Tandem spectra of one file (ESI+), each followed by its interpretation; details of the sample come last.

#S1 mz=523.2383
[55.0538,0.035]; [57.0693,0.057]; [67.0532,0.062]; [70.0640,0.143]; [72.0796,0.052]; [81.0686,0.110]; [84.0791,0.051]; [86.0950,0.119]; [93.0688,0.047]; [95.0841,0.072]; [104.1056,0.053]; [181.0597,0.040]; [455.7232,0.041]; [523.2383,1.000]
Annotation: Low-mass fragments fit 57.0693 C4H9+, 55.0538 C4H7+. Eluted at 8.6 min.

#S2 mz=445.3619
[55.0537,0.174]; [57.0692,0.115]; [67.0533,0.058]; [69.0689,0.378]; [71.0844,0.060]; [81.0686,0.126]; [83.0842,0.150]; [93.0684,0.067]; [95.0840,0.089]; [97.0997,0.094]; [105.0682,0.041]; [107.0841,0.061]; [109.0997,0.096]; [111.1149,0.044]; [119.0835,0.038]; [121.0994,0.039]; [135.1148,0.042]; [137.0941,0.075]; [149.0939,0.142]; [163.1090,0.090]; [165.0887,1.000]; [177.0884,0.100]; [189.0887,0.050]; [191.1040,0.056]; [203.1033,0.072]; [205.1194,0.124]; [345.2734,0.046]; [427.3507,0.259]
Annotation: Mass differences fit H2O to 427.3507. Low-mass fragments fit 57.0692 C4H9+, 55.0537 C4H7+. Eluted at 8.6 min.

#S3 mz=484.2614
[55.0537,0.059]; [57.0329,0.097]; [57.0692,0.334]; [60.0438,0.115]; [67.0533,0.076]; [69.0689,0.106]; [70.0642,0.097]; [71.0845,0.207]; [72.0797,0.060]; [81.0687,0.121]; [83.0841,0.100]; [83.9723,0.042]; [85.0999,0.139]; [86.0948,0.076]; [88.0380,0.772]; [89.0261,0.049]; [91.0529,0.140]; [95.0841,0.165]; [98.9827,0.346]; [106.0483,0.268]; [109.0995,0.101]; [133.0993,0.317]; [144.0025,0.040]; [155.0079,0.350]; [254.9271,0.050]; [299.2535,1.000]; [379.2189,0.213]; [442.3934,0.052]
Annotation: Low-mass fragments fit 60.0438 C2H6NO+, 57.0692 C4H9+, 57.0329 C3H5O+, 55.0537 C4H7+. Eluted at 8.6 min.

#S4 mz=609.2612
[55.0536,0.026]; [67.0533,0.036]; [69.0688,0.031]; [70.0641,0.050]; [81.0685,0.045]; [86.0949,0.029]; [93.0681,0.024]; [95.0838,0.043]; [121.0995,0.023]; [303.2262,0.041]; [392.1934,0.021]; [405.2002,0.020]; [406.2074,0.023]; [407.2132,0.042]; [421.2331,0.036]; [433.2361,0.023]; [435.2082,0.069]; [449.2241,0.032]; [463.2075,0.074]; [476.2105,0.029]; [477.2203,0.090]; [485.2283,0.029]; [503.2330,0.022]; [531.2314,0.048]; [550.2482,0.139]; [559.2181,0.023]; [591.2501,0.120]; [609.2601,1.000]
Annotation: Tentative formulas, best first: C31H42N2NaO7S+, score 0.34; C24H41N4O14+, score 0.34. Mass differences fit H2O to 591.2501, C5H8O4 to 477.2203. Low-mass fragments fit 55.0536 C4H7+. Eluted at 8.6 min.

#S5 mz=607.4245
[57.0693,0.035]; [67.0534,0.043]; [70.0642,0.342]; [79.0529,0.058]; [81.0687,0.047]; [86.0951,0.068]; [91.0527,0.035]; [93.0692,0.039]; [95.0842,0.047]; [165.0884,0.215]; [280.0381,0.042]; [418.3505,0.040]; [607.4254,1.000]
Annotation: Low-mass fragments fit 93.0692 C7H9+, 70.0642 C4H8N+, 67.0534 C5H7+, 57.0693 C4H9+. Commonly read as 70.0642 (proline immonium), though other structures fit. Eluted at 8.6 min.

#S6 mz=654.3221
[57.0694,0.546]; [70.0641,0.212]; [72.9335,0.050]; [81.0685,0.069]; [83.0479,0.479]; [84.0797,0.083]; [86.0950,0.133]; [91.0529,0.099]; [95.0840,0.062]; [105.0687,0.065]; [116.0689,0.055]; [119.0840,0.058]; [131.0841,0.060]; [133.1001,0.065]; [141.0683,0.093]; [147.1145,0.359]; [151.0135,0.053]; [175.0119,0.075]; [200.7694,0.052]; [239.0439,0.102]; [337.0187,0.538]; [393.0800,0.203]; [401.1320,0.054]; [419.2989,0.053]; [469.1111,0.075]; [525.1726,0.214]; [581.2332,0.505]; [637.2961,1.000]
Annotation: Mass differences fit NH3 to 637.2961. Low-mass fragments fit 57.0694 C4H9+. Eluted at 8.6 min.

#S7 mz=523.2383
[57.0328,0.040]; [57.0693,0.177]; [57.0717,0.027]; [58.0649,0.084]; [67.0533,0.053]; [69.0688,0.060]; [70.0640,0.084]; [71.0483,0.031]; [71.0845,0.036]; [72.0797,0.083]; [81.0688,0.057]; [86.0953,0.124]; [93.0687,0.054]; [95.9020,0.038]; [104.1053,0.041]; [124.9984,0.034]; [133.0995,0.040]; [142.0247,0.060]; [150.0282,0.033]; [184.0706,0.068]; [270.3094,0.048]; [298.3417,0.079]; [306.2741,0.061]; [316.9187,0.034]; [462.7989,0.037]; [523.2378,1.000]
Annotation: Low-mass fragments fit 67.0533 C5H7+, 58.0649 C3H8N+, 57.0693 C4H9+, 57.0328 C3H5O+. Eluted at 8.6 min.

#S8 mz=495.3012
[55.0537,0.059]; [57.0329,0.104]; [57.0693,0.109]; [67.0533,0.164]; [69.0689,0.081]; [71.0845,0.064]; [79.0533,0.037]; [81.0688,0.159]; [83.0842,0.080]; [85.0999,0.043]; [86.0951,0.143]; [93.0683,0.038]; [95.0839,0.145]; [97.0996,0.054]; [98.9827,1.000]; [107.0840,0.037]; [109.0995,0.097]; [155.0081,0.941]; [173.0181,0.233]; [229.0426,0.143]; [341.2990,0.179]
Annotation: Low-mass fragments fit 67.0533 C5H7+, 57.0693 C4H9+, 57.0329 C3H5O+, 55.0537 C4H7+. Eluted at 8.6 min.

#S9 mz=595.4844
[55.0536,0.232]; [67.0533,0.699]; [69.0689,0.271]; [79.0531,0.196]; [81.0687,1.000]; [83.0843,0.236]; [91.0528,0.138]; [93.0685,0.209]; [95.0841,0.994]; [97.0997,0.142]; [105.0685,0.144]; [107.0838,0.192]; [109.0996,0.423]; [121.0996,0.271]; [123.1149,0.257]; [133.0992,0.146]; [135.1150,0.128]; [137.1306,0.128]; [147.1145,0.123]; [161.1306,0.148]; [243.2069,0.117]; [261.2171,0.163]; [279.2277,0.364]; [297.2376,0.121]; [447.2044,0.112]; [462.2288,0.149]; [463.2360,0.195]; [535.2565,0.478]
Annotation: Low-mass fragments fit 67.0533 C5H7+, 55.0536 C4H7+. Eluted at 8.6 min.

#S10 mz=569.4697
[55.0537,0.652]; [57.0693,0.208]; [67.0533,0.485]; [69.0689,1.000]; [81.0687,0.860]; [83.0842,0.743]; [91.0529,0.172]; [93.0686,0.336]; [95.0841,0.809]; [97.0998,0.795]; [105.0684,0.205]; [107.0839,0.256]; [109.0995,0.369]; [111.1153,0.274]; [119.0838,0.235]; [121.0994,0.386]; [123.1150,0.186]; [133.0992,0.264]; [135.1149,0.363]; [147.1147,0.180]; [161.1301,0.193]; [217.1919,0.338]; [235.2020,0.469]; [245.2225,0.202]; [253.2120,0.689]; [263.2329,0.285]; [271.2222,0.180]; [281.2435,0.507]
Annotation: Low-mass fragments fit 67.0533 C5H7+, 57.0693 C4H9+, 55.0537 C4H7+. Eluted at 8.6 min.

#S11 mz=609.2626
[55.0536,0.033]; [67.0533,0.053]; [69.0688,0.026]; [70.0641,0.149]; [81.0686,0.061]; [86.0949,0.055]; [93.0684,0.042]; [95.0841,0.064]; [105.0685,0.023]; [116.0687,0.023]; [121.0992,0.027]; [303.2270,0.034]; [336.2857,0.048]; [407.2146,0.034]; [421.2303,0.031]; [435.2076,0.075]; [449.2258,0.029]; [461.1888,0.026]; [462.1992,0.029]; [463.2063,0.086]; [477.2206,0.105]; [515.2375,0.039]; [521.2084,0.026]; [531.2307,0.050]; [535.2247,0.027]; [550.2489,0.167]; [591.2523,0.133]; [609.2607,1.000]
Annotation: Mass differences fit H2O to 591.2523, C5H8O4 to 477.2206, C6H10O4 to 463.2063. Low-mass fragments fit 55.0536 C4H7+. Eluted at 8.6 min.

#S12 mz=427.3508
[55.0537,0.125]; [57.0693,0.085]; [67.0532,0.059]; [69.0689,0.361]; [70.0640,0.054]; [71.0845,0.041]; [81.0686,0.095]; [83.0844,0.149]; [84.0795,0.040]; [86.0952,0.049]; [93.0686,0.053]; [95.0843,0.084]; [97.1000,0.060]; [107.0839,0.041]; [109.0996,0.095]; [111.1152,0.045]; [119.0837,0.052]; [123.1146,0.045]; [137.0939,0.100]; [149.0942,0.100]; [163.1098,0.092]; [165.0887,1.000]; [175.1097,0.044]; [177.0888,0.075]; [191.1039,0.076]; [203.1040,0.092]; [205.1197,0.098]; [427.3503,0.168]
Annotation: Low-mass fragments fit 57.0693 C4H9+, 55.0537 C4H7+. Eluted at 8.7 min.

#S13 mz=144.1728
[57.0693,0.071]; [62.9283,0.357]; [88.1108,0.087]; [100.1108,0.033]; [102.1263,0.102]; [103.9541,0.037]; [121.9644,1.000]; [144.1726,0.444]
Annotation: Mass differences fit C3H6 to 102.1263. Low-mass fragments fit 57.0693 C4H9+. Eluted at 8.7 min.

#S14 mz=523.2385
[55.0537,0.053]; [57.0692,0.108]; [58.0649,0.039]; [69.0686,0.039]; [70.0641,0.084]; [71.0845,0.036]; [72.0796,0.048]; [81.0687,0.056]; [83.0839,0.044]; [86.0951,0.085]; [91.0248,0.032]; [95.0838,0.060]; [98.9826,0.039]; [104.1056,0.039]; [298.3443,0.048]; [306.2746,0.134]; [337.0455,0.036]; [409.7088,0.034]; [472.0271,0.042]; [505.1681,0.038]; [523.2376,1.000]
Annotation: Low-mass fragments fit 58.0649 C3H8N+, 57.0692 C4H9+, 55.0537 C4H7+. Eluted at 8.7 min.

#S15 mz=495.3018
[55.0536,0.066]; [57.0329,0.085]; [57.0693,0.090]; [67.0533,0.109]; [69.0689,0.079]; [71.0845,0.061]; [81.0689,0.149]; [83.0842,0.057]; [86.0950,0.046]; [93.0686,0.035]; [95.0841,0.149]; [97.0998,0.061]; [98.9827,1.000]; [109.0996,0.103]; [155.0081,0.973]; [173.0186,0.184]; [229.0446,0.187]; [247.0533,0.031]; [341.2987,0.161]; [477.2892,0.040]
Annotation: Low-mass fragments fit 67.0533 C5H7+, 57.0693 C4H9+, 57.0329 C3H5O+, 55.0536 C4H7+. Eluted at 8.7 min.

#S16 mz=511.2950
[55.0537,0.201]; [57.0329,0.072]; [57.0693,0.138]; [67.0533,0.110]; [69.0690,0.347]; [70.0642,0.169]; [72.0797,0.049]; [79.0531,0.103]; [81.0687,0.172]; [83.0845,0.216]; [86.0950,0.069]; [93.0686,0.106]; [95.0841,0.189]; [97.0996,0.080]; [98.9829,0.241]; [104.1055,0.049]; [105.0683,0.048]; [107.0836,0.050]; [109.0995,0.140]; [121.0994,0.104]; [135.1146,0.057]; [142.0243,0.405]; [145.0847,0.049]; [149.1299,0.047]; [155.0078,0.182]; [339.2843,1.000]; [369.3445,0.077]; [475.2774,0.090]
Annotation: Low-mass fragments fit 69.0690 C5H9+, 67.0533 C5H7+, 57.0693 C4H9+, 57.0329 C3H5O+, 55.0537 C4H7+. Eluted at 8.7 min.

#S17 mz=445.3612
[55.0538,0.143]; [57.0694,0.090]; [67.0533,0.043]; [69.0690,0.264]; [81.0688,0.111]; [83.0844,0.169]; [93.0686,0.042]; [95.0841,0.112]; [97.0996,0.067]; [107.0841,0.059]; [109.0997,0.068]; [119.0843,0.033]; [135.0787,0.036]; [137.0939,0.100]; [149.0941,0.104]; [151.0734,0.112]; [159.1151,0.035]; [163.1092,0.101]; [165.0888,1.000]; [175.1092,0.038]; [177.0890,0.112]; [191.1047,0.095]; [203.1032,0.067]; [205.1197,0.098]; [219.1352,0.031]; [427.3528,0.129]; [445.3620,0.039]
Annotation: Low-mass fragments fit 69.0690 C5H9+, 57.0694 C4H9+, 55.0538 C4H7+. Eluted at 8.7 min.

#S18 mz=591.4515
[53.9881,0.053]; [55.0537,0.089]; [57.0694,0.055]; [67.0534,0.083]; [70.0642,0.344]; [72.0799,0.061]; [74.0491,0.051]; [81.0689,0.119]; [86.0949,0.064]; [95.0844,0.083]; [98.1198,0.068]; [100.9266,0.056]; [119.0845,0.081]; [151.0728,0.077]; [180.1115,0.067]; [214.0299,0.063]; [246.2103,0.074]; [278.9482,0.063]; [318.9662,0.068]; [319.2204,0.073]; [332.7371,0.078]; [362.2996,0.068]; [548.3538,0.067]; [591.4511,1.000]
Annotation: Low-mass fragments fit 72.0799 C4H10N+, 67.0534 C5H7+, 57.0694 C4H9+, 55.0537 C4H7+. Eluted at 8.7 min.

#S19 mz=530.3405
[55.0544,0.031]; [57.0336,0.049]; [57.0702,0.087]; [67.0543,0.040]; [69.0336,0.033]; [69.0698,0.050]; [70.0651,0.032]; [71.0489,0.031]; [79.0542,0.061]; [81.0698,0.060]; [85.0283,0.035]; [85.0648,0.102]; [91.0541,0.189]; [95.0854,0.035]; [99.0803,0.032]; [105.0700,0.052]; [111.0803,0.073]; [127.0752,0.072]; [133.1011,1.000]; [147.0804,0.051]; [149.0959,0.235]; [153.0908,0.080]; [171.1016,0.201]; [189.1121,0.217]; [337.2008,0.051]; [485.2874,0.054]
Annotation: Low-mass fragments fit 133.1011 C10H13+, 105.0700 C8H9+, 91.0541 C7H7+, 81.0698 C6H9+, 79.0542 C6H7+, 69.0698 C5H9+, 57.0702 C4H9+. Commonly read as 91.0541 (benzyl or tropylium), though other structures fit. Eluted at 8.7 min.

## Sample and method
Organism or sample type: Mus musculus
Acquired on: Q Exactive
Method: Q Exactive
Strain: C57BL/6J
Material: feces
Dataset: Hyperglycemic Gut Antibiotic Resilience
